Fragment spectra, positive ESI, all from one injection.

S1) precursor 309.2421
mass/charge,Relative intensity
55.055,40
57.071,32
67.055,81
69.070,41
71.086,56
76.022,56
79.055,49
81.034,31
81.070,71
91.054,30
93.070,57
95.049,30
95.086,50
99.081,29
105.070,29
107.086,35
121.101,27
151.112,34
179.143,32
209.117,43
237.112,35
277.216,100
Ion formula C19H33O3+; adduct and structure open. (p = 1.00). Retention time: 169 s.
Peak assignments: 55.055: C4H7+; 57.071: C4H9+; 67.055: C5H7+; 69.070: C5H9+; 71.086: C5H11+; 79.055: C6H7+; 81.034: C5H5O+; 81.070: C6H9+; 91.054: C7H7+; 93.070: C7H9+; 95.049: C6H7O+; 95.086: C7H11+; 99.081: C6H11O+; 105.070: C8H9+; 107.086: C8H11+; 121.101: C9H13+; 151.112: C10H15O+; 179.143: C12H19O+; 209.117: C12H17O3+

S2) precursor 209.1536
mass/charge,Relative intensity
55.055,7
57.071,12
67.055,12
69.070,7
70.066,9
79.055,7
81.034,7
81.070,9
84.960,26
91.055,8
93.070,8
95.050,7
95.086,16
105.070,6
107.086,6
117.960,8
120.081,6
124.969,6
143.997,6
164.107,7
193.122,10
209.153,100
Low-mass fragments fit 107.086 C8H11+, 105.070 C8H9+, 95.086 C7H11+, 95.050 C6H7O+, 93.070 C7H9+, 91.055 C7H7+, 81.070 C6H9+, 81.034 C5H5O+, 79.055 C6H7+, 69.070 C5H9+, 67.055 C5H7+. Retention time: 169 s.

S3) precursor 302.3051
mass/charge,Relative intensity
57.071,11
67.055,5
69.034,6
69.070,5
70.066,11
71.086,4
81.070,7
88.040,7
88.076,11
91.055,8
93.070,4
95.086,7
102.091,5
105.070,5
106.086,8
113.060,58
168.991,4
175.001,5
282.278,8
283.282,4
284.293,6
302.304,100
Ion formula C18H40NO2+; adduct and structure open. Retention time: 169 s.

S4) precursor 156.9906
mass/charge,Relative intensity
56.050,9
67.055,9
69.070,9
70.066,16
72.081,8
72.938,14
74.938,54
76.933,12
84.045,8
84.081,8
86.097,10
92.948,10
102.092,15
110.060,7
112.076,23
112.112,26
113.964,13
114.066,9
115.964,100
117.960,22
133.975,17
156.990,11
No confident match or formula. Retention time: 169 s.

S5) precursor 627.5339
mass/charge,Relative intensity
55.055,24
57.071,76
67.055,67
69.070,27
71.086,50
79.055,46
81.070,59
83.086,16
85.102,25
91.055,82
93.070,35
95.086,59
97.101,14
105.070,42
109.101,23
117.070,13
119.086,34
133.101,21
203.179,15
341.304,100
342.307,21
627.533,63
Tentative composition C41H71O4+. (p = 0.51). Retention time: 170 s.
Peak assignments: 55.055: C4H7+; 57.071: C4H9+; 67.055: C5H7+; 69.070: C5H9+; 71.086: C5H11+; 79.055: C6H7+; 81.070: C6H9+; 83.086: C6H11+; 85.102: C6H13+; 91.055: C7H7+; 93.070: C7H9+; 95.086: C7H11+; 97.101: C7H13+; 105.070: C8H9+; 109.101: C8H13+; 117.070: C9H9+; 119.086: C9H11+; 133.101: C10H13+; 203.179: C15H23+; 627.533: C41H71O4+ (precursor)

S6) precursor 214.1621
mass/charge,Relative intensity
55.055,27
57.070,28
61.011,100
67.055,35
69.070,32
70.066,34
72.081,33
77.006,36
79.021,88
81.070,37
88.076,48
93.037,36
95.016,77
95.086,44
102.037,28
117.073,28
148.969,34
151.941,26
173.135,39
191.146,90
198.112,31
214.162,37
Tentative composition C12H24NS+. This spectrum alone may not be enough to confirm it. Retention time: 170 s.

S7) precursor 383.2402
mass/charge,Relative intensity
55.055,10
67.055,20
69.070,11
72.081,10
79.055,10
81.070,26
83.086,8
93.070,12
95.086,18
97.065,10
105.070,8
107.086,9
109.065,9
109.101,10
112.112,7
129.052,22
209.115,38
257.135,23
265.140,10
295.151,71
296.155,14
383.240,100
Low-mass fragments fit 112.112 C7H14N+, 109.101 C8H13+, 109.065 C7H9O+, 107.086 C8H11+, 105.070 C8H9+, 97.065 C6H9O+, 95.086 C7H11+, 93.070 C7H9+, 83.086 C6H11+, 81.070 C6H9+, 79.055 C6H7+, 72.081 C4H10N+, 69.070 C5H9+, 67.055 C5H7+. Retention time: 170 s.

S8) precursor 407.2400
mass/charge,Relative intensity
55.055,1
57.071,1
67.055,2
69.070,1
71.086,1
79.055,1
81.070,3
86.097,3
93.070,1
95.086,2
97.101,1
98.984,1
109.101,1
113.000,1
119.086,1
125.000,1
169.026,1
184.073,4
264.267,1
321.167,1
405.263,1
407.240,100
Low-mass fragments fit 119.086 C9H11+, 109.101 C8H13+, 97.101 C7H13+, 95.086 C7H11+, 93.070 C7H9+, 86.097 C5H12N+, 81.070 C6H9+, 79.055 C6H7+, 71.086 C5H11+, 69.070 C5H9+, 67.055 C5H7+. Retention time: 170 s.

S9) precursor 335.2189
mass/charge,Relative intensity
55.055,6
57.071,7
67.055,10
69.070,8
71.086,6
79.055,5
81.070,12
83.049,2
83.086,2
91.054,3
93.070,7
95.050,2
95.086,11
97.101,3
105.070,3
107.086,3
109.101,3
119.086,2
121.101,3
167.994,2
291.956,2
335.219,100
Low-mass fragments fit 121.101 C9H13+, 119.086 C9H11+, 109.101 C8H13+, 107.086 C8H11+, 105.070 C8H9+, 97.101 C7H13+, 95.086 C7H11+, 95.050 C6H7O+, 93.070 C7H9+, 91.054 C7H7+, 83.086 C6H11+, 83.049 C5H7O+, 81.070 C6H9+, 79.055 C6H7+, 71.086 C5H11+, 69.070 C5H9+, 67.055 C5H7+, 57.071 C4H9+. Retention time: 170 s.

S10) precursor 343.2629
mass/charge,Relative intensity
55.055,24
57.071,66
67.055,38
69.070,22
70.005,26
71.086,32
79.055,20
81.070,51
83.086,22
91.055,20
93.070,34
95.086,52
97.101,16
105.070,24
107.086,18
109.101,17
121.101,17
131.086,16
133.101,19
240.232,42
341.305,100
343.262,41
Ion formula C23H35O2+; adduct and structure open. (p = 1.00). Retention time: 171 s.
Peak assignments: 55.055: C4H7+; 57.071: C4H9+; 67.055: C5H7+; 69.070: C5H9+; 71.086: C5H11+; 79.055: C6H7+; 81.070: C6H9+; 83.086: C6H11+; 91.055: C7H7+; 93.070: C7H9+; 95.086: C7H11+; 97.101: C7H13+; 105.070: C8H9+; 107.086: C8H11+; 109.101: C8H13+; 121.101: C9H13+; 131.086: C10H11+; 133.101: C10H13+; 343.262: C23H35O2+ (precursor)

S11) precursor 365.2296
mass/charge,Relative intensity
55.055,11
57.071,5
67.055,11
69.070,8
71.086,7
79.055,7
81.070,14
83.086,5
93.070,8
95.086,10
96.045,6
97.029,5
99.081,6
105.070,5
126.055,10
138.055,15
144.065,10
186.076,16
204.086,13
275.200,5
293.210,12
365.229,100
Ion formula C19H34NaO5+; adduct and structure open. Another ion of the same compound would help confirm this. (p = 0.91). Retention time: 171 s.
Peak assignments: 55.055: C4H7+; 57.071: C4H9+; 67.055: C5H7+; 69.070: C5H9+; 71.086: C5H11+; 79.055: C6H7+; 81.070: C6H9+; 83.086: C6H11+; 93.070: C7H9+; 95.086: C7H11+; 97.029: C5H5O2+; 99.081: C6H11O+; 105.070: C8H9+; 293.210: C16H30NaO3+ (C3H4O2 lost); 365.229: C19H34NaO5+ (precursor)

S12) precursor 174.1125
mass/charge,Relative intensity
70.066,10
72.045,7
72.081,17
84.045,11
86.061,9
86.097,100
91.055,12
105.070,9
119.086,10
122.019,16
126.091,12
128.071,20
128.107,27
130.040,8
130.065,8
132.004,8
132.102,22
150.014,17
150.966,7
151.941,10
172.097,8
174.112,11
[M+H]+ of C8H15NO3; a weak lead is N-acetyl-l-leucine, CC(=O)NC(CC(C)C)C(=O)O or something close to it. (p = 0.66). Retention time: 172 s.
Candidates for C8H15NO3 [M+H]+, with the chance of each: N-acetyl-l-leucine, CC(=O)NC(CC(C)C)C(=O)O (0.66); N-Acetyl-allo-isoleucine, CCC(C)C(NC(C)=O)C(=O)O (0.11); N-acetyl-d-norleucine, CCCCC(NC(C)=O)C(=O)O (0.08); other (0.15)
Peak assignments: 70.066: C4H8N+; 72.045: C3H6NO+; 72.081: C4H10N+; 84.045: C4H6NO+ (C4H10O2 lost); 86.061: C4H8NO+ (C4H8O2 lost); 86.097: C5H12N+ (C3H4O3 lost); 91.055: C7H7+ (CH9NO3 lost); 126.091: C7H12NO+ (CH4O2 lost); 128.071: C6H10NO2+ (C2H6O lost); 128.107: C7H14NO+ (CH2O2 lost); 132.102: C6H14NO2+ (C2H2O lost); 174.112: C8H16NO3+ (precursor)

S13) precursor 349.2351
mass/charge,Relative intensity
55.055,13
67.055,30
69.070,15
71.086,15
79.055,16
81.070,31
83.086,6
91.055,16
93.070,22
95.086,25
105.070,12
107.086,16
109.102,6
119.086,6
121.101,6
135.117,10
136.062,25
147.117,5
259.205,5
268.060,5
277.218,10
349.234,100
Low-mass fragments fit 136.062 C5H6N5+, 135.117 C10H15+, 121.101 C9H13+, 119.086 C9H11+, 109.102 C8H13+, 107.086 C8H11+, 105.070 C8H9+, 95.086 C7H11+, 93.070 C7H9+, 91.055 C7H7+, 83.086 C6H11+, 81.070 C6H9+, 79.055 C6H7+, 69.070 C5H9+. Retention time: 172 s.

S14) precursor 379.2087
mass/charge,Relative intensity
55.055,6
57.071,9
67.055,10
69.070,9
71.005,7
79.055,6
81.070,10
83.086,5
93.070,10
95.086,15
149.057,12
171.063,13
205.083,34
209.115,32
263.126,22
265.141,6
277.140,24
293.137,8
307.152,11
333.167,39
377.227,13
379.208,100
Losses from the precursor: C2H6O to 333.167. Low-mass fragments fit 95.086 C7H11+, 93.070 C7H9+, 83.086 C6H11+, 81.070 C6H9+, 79.055 C6H7+, 69.070 C5H9+, 67.055 C5H7+. Retention time: 172 s.

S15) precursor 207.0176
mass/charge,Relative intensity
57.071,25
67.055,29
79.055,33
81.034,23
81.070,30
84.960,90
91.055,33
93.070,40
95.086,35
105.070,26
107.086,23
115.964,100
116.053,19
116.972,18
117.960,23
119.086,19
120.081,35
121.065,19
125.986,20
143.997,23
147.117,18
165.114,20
No annotation. Retention time: 172 s.

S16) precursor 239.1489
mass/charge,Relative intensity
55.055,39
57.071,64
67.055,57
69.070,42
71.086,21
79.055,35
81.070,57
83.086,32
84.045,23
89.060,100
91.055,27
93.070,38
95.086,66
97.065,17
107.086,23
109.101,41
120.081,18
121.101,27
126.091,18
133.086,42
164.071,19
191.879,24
Low-mass fragments fit 126.091 C7H12NO+, 120.081 C8H10N+, 89.060 C4H9O2+, 84.045 C4H6NO+, 71.086 C5H11+. Retention time: 173 s.

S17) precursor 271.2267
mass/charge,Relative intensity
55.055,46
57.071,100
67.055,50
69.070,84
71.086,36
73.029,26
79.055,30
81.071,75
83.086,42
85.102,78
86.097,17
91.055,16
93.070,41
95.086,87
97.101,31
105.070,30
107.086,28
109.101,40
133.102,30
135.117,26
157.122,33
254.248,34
Low-mass fragments fit 157.122 C9H17O2+, 109.101 C8H13+, 97.101 C7H13+, 95.086 C7H11+, 85.102 C6H13+, 83.086 C6H11+, 81.071 C6H9+, 73.029 C3H5O2+, 71.086 C5H11+, 69.070 C5H9+, 67.055 C5H7+. Retention time: 173 s.

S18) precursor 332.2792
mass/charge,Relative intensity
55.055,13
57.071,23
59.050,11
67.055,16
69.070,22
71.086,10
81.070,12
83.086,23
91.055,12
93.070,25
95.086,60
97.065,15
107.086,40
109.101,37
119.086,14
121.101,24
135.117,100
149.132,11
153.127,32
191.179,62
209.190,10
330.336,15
Ion C18H38NO4+, likely [M+NH4]+ of C18H34O4; structure open. (p = 0.87). Retention time: 173 s.
Candidates for C18H34O4 [M+NH4]+, with the chance of each: CC(C)CC(C)(C#CC(C)(CC(C)C)OCCO)OCCO (0.29); other (0.71)
Peak assignments: 55.055: C4H7+; 57.071: C4H9+; 59.050: C3H7O+; 67.055: C5H7+; 69.070: C5H9+; 71.086: C5H11+; 81.070: C6H9+; 83.086: C6H11+; 91.055: C7H7+; 93.070: C7H9+; 95.086: C7H11+; 97.065: C6H9O+; 107.086: C8H11+; 109.101: C8H13+; 119.086: C9H11+; 121.101: C9H13+; 135.117: C10H15+; 149.132: C11H17+; 153.127: C10H17O+

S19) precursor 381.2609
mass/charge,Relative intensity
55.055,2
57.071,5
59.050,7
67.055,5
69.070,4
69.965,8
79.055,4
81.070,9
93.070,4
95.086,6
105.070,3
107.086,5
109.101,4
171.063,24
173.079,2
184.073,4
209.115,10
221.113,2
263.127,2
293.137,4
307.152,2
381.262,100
Tentative composition C20H38NaO5+. (p = 0.50). Retention time: 175 s.
Peak assignments: 55.055: C4H7+; 57.071: C4H9+; 59.050: C3H7O+; 67.055: C5H7+; 69.070: C5H9+; 79.055: C6H7+; 81.070: C6H9+; 93.070: C7H9+; 95.086: C7H11+; 105.070: C8H9+; 107.086: C8H11+; 109.101: C8H13+; 171.063: C6H12NaO4+; 173.079: C6H14NaO4+; 209.115: C10H18NaO3+; 381.262: C20H38NaO5+ (precursor)

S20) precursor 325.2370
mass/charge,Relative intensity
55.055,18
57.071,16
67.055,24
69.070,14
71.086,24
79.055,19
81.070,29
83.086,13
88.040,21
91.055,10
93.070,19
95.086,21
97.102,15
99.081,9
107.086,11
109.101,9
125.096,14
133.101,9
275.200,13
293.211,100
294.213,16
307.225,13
Ion formula C19H33O4+; adduct and structure open. (p = 1.00). Retention time: 175 s.
Peak assignments: 55.055: C4H7+; 57.071: C4H9+; 67.055: C5H7+; 69.070: C5H9+; 71.086: C5H11+; 79.055: C6H7+; 81.070: C6H9+; 83.086: C6H11+; 91.055: C7H7+; 93.070: C7H9+; 95.086: C7H11+; 97.102: C7H13+; 99.081: C6H11O+; 107.086: C8H11+; 109.101: C8H13+; 125.096: C8H13O+; 133.101: C10H13+

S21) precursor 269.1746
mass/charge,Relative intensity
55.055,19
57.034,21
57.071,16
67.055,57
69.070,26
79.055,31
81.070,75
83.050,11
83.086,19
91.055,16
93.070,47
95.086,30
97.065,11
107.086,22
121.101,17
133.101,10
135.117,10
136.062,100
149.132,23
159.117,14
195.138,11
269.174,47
Ion formula C15H25O4+; adduct and structure open. (p = 1.00). Retention time: 175 s.
Peak assignments: 55.055: C4H7+; 57.034: C3H5O+; 57.071: C4H9+; 67.055: C5H7+; 69.070: C5H9+; 79.055: C6H7+; 81.070: C6H9+; 83.050: C5H7O+; 83.086: C6H11+; 91.055: C7H7+; 93.070: C7H9+; 95.086: C7H11+; 97.065: C6H9O+; 107.086: C8H11+; 121.101: C9H13+; 133.101: C10H13+; 135.117: C10H15+; 149.132: C11H17+; 159.117: C12H15+; 195.138: C12H19O2+ (C3H6O2 lost); 269.174: C15H25O4+ (precursor)

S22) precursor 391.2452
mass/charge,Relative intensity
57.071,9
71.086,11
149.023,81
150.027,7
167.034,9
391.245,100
Ion C21H36NaO5+, likely [M+Na]+ of C21H36O5; structure open. A better scan would help confirm this. (p = 0.88). Retention time: 175 s.
Peak assignments: 57.071: C4H9+; 71.086: C5H11+; 149.023: C8H5O3+; 167.034: C8H7O4+; 391.245: C21H36NaO5+ (precursor)

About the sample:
Acquired on: Q Exactive Plus
Run type: pooled QC
Method: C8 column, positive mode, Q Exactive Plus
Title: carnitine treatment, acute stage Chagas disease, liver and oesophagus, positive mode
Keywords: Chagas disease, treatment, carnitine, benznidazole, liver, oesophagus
